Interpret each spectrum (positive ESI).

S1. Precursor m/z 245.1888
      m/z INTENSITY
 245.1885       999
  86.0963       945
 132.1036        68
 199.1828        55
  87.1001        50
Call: [M+H]+ of C12H24N2O3; a weak lead is H-Leu-Ile-OH, CCC(C)C(NC(=O)C(N)CC(C)C)C(=O)O or something close to it. Class: Carboxylic acids and derivatives. (p = 0.52). Retention 2.1 min.
Ranked candidates for C12H24N2O3 [M+H]+: Isoleucylisoleucine, CCC(C)C(N)C(=O)NC(C(=O)O)C(C)CC, p=0.06; Leucylleucine, CC(C)CC(N)C(=O)NC(CC(C)C)C(=O)O, p=0.05; H-Leu-Ile-OH, CCC(C)C(NC(=O)C(N)CC(C)C)C(=O)O, p=0.05; H-Ile-Leu-OH, CCC(C)C(N)C(=O)NC(CC(C)C)C(=O)O, p=0.04; not listed, p=0.80

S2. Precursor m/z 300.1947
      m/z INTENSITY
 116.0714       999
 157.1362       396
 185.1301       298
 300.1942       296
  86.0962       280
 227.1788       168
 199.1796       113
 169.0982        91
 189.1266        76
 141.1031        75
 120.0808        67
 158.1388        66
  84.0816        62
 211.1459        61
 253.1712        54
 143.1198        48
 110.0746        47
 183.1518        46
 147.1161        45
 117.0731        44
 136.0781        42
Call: C14H26N3O4+; most likely C14H25N3O4 as [M+H]+. No structure assigned. A better scan would help confirm this. (p = 0.81). Retention 2.1 min.
Ranked candidates for C14H25N3O4 [M+H]+: Leu-Ala-Pro, CC(C)CC(N)C(=O)NC(C)C(=O)N1CCCC1C(=O)O, p=0.15; Ala-Ile-Pro, CCC(C)C(NC(=O)C(C)N)C(=O)N1CCCC1C(=O)O, p=0.10; Ala-Leu-Pro, CC(C)CC(NC(=O)C(C)N)C(=O)N1CCCC1C(=O)O, p=0.09; Ile-Ala-Pro, CCC(C)C(N)C(=O)NC(C)C(=O)N1CCCC1C(=O)O, p=0.07; not listed, p=0.59

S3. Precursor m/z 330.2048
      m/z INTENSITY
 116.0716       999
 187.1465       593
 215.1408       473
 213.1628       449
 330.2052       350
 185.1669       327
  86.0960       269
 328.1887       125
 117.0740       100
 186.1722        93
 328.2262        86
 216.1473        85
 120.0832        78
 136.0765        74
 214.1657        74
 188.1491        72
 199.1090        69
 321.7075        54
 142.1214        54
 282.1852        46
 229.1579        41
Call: C15H28N3O5+; most likely C15H27N3O5 as [M+H]+. No structure assigned. A better scan would help confirm this. (p = 0.77). Retention 2.1 min.
Ranked candidates for C15H27N3O5 [M+H]+: Thr-Leu-Pro, CC(C)CC(NC(=O)C(N)C(C)O)C(=O)N1CCCC1C(=O)O, p=0.12; Thr-Ile-Pro, CCC(C)C(NC(=O)C(N)C(C)O)C(=O)N1CCCC1C(=O)O, p=0.11; Leu-Thr-Pro, CC(C)CC(N)C(=O)NC(C(=O)N1CCCC1C(=O)O)C(C)O, p=0.07; Ile-Thr-Pro, CCC(C)C(N)C(=O)NC(C(=O)N1CCCC1C(=O)O)C(C)O, p=0.06; not listed, p=0.64

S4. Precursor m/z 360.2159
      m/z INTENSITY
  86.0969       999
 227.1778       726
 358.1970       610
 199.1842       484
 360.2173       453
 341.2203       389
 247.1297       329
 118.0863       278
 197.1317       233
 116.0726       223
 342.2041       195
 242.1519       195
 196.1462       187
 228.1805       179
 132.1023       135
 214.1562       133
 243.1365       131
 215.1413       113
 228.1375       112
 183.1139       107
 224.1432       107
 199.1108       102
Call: C16H30N3O6+; most likely C16H29N3O6 as [M+H]+. No structure assigned. A better scan would help confirm this. (p = 0.89). Retention 2.1 min.

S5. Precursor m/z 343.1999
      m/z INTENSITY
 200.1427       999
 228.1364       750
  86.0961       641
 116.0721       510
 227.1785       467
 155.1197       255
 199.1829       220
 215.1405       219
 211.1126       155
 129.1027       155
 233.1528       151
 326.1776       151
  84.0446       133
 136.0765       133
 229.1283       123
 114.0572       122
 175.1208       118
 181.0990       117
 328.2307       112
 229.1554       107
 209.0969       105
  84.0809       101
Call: Tentative formulas, best first: C20H27N2O3+ 0.14. Small ions: 116.0721 C5H10NO2+, 86.0961 C5H12N+, 84.0809 C5H10N+, 84.0446 C4H6NO+. Retention 2.1 min.

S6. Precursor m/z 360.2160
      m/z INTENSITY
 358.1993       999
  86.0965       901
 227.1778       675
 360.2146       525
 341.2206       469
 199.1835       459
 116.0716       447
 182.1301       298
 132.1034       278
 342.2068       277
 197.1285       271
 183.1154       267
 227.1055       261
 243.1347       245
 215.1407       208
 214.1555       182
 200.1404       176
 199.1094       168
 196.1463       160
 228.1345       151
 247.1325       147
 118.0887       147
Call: C16H30N3O6+; most likely C16H29N3O6 as [M+H]+. No structure assigned. A better scan would help confirm this. (p = 0.90). Retention 2.1 min.

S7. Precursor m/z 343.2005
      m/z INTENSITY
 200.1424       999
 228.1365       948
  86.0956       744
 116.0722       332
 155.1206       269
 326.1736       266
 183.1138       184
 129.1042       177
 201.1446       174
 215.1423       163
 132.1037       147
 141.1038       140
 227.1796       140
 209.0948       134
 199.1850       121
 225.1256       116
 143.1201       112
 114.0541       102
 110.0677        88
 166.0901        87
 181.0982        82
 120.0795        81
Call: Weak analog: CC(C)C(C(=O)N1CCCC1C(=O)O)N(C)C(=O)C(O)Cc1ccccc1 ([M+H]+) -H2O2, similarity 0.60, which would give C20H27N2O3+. Tentative formulas, best first: C20H27N2O3+ 0.86. If right, neutral C20H26N2O3, [M+H]+. Losses from the precursor: NH3 to 326.1736. Small ions: 141.1038 C7H13N2O+, 116.0722 C5H10NO2+, 86.0956 C5H12N+. Retention 2.1 min.

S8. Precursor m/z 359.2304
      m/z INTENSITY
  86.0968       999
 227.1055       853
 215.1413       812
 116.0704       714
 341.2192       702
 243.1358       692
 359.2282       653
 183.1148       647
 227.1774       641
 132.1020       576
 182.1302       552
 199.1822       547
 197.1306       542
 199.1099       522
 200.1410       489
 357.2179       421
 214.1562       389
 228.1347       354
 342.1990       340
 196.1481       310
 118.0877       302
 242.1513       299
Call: C16H31N4O5+; most likely C16H30N4O5 as [M+H]+. No structure assigned. A better scan would help confirm this. (p = 0.90). Retention 2.1 min.

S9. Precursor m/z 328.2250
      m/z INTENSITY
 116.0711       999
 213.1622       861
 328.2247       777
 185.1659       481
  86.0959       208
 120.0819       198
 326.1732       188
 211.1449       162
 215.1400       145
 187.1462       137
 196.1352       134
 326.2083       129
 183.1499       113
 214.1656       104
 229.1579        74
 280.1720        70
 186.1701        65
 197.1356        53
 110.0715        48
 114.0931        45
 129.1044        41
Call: [M+H]+ of C16H29N3O4; a weak lead is Ile-Val-Pro, CCC(C)C(N)C(=O)NC(C(=O)N1CCCC1C(=O)O)C(C)C or something close to it. Class: Carboxylic acids and derivatives. (p = 0.52). Retention 2.2 min.
Ranked candidates for C16H29N3O4 [M+H]+: Val-Leu-Pro, CC(C)CC(NC(=O)C(N)C(C)C)C(=O)N1CCCC1C(=O)O, p=0.29; Val-Ile-Pro, CCC(C)C(NC(=O)C(N)C(C)C)C(=O)N1CCCC1C(=O)O, p=0.15; Ile-Val-Pro, CCC(C)C(N)C(=O)NC(C(=O)N1CCCC1C(=O)O)C(C)C, p=0.03; Leu-Val-Pro, CC(C)CC(N)C(=O)NC(C(=O)N1CCCC1C(=O)O)C(C)C, p=0.03; not listed, p=0.50

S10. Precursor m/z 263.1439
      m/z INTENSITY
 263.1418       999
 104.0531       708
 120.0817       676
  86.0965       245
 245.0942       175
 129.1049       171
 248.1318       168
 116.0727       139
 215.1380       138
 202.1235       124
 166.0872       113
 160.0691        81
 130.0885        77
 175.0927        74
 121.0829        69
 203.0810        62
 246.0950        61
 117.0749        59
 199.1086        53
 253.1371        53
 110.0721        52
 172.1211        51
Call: [M+H]+ of C11H22N2O3S; a weak lead is Leu-met, CSCCC(NC(=O)C(N)CC(C)C)C(=O)O or something close to it. Class: Carboxylic acids and derivatives. A better scan would help confirm this. (p = 0.51). Retention 2.2 min.
Ranked candidates for C11H22N2O3S [M+H]+: Leu-met, CSCCC(NC(=O)C(N)CC(C)C)C(=O)O, p=0.14; H-Ile-Met-OH, CCC(C)C(N)C(=O)NC(CCSC)C(=O)O, p=0.04; CCCCC(N)C(=O)NC(CCSC)C(=O)O, p=0.03; not listed, p=0.79

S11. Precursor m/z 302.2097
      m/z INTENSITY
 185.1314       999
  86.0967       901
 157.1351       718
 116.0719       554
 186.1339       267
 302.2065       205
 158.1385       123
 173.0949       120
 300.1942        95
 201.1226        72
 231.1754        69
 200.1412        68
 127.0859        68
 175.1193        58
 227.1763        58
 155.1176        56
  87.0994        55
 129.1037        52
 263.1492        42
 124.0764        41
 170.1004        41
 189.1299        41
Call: C14H28N3O4+; most likely C14H27N3O4 as [M+H]+. No structure assigned. A better scan would help confirm this. (p = 0.93). Retention 2.2 min.
Ranked candidates for C14H27N3O4 [M+H]+: Ala-Leu-Val, CC(C)CC(NC(=O)C(C)N)C(=O)NC(C(=O)O)C(C)C, p=0.16; Ala-Ile-Val, CCC(C)C(NC(=O)C(C)N)C(=O)NC(C(=O)O)C(C)C, p=0.08; Ala-Val-Leu, CC(C)CC(NC(=O)C(NC(=O)C(C)N)C(C)C)C(=O)O, p=0.03; not listed, p=0.73

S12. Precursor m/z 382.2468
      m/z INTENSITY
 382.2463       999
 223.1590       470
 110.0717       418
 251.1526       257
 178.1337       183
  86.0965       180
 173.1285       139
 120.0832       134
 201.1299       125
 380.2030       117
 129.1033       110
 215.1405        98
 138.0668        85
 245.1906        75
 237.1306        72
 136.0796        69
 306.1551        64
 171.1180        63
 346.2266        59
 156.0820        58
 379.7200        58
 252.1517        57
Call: C18H32N5O4+; most likely C18H31N5O4 as [M+H]+. No structure assigned. A better scan would help confirm this. (p = 0.79). Retention 2.2 min.

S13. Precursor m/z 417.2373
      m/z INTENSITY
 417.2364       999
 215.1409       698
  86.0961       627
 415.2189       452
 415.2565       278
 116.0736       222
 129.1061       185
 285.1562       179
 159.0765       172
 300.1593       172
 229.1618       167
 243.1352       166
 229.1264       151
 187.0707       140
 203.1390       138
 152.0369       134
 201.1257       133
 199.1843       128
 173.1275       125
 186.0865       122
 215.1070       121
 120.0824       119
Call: C18H33N4O7+; most likely C18H32N4O7 as [M+H]+. No structure assigned. A better scan would help confirm this. (p = 0.72). Retention 2.2 min.

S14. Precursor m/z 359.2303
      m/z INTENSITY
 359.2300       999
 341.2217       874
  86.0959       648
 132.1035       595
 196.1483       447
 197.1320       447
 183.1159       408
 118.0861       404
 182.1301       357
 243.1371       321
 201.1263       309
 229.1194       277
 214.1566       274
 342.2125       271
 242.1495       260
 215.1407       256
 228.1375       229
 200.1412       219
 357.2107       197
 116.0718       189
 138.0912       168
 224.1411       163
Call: [M+H]+ of C16H30N4O5; a weak lead is Gln-Val-Leu, CC(C)CC(NC(=O)C(NC(=O)C(N)CCC(N)=O)C(C)C)C(=O)O or something close to it. (p = 0.50). Retention 2.2 min.

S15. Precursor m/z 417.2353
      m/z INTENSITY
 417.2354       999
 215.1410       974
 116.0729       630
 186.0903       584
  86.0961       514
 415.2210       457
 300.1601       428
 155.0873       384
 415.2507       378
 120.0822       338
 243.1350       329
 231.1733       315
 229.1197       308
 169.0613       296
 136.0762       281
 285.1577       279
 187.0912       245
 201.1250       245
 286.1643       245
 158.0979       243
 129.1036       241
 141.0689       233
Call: C18H33N4O7+; most likely C18H32N4O7 as [M+H]+. No structure assigned. A better scan would help confirm this. (p = 0.75). Retention 2.2 min.

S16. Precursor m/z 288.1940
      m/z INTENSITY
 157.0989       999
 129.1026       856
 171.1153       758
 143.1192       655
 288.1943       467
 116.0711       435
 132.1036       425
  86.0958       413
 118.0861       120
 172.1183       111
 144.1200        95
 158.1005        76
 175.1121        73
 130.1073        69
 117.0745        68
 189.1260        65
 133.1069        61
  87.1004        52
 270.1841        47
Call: C13H26N3O4+; most likely C13H25N3O4 as [M+H]+. No structure assigned. Class: Carboxylic acids and derivatives. (p = 1.00). Retention 2.2 min.
Ranked candidates for C13H25N3O4 [M+H]+: Gly-Val-Leu, CC(C)CC(NC(=O)C(NC(=O)CN)C(C)C)C(=O)O, p=0.16; Gly-Leu-Val, CC(C)CC(NC(=O)CN)C(=O)NC(C(=O)O)C(C)C, p=0.11; Gly-Val-Ile, CCC(C)C(NC(=O)C(NC(=O)CN)C(C)C)C(=O)O, p=0.09; Gly-Ile-Val, CCC(C)C(NC(=O)CN)C(=O)NC(C(=O)O)C(C)C, p=0.07; not listed, p=0.57

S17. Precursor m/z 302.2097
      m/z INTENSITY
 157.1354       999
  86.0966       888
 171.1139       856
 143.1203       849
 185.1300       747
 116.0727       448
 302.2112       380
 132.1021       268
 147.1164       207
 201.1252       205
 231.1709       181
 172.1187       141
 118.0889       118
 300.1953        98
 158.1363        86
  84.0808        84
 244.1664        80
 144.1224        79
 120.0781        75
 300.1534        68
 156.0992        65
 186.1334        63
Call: C14H28N3O4+; most likely C14H27N3O4 as [M+H]+. No structure assigned. (p = 0.96). Retention 2.2 min.
Ranked candidates for C14H27N3O4 [M+H]+: Ala-Leu-Val, CC(C)CC(NC(=O)C(C)N)C(=O)NC(C(=O)O)C(C)C, p=0.17; Ala-Ile-Val, CCC(C)C(NC(=O)C(C)N)C(=O)NC(C(=O)O)C(C)C, p=0.09; Ala-Val-Leu, CC(C)CC(NC(=O)C(NC(=O)C(C)N)C(C)C)C(=O)O, p=0.03; not listed, p=0.71

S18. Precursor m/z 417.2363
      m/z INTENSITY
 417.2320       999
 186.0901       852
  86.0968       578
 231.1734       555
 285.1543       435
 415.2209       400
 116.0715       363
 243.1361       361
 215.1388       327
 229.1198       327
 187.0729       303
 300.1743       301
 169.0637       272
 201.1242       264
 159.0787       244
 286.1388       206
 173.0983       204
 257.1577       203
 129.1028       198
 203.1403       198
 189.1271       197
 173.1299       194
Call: C18H33N4O7+; most likely C18H32N4O7 as [M+H]+. No structure assigned. A better scan would help confirm this. (p = 0.73). Retention 2.2 min.

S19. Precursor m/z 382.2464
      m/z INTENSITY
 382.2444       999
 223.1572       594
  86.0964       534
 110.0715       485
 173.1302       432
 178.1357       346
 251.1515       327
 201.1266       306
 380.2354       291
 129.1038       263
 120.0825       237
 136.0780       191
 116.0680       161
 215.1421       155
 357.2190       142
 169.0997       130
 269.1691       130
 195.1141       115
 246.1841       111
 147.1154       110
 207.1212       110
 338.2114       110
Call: C18H32N5O4+; most likely C18H31N5O4 as [M+H]+. No structure assigned. A better scan would help confirm this. (p = 0.83). Retention 2.2 min.
Ranked candidates for C18H31N5O4 [M+H]+: CC(C)CC(NC(=O)C(CC(C)C)NC(=O)C(N)Cc1cnc[nH]1)C(=O)O, p=0.05; CCC(C)C(NC(=O)C(NC(=O)C(N)Cc1cnc[nH]1)C(C)CC)C(=O)O, p=0.05; CCC(C)C(NC(=O)C(N)Cc1cnc[nH]1)C(=O)NC(CC(C)C)C(=O)O, p=0.03; not listed, p=0.87

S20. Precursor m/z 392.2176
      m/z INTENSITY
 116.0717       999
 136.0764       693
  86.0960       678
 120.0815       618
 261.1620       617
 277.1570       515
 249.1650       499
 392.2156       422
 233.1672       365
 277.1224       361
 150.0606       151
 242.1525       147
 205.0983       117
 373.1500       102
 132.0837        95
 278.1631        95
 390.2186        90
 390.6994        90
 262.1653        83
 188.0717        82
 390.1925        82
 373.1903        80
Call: Tentative composition C20H30N3O5+. A better scan would help confirm this. (p = 0.73). Retention 2.2 min.
Ranked candidates for C20H29N3O5 [M+H]+: Tyr-Pro-Ile, CCC(C)C(NC(=O)C1CCCN1C(=O)C(N)Cc1ccc(O)cc1)C(=O)O, p=0.05; Tyr-Pro-Leu, CC(C)CC(NC(=O)C1CCCN1C(=O)C(N)Cc1ccc(O)cc1)C(=O)O, p=0.05; not listed, p=0.90

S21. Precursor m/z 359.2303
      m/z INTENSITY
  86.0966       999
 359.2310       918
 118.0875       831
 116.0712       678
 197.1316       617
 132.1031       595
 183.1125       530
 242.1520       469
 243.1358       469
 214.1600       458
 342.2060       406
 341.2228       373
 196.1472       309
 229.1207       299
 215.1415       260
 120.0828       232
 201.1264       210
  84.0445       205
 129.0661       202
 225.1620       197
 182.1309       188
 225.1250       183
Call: C16H31N4O5+; most likely C16H30N4O5 as [M+H]+. No structure assigned. A better scan would help confirm this. (p = 0.90). Retention 2.2 min.

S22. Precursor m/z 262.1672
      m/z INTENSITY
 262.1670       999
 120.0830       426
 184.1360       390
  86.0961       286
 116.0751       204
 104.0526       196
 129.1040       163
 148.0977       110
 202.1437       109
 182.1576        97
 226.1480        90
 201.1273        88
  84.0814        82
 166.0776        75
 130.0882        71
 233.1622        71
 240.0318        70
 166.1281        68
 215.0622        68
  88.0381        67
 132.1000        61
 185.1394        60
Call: Tentative composition C12H24NO5+. A better scan would help confirm this. Retention 2.2 min.

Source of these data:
Species: Mus musculus
Acquired on: maXis
Genotype: Cd8a knockout
Extract: ethanol-water (9:1)
Antibiotics: none
Treatment: high-fat diet
Health: NASH, HCC, CD8KO
Strain: C57Bl/6
Time: 11 months
Method: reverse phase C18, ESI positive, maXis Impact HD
Material: feces
Title: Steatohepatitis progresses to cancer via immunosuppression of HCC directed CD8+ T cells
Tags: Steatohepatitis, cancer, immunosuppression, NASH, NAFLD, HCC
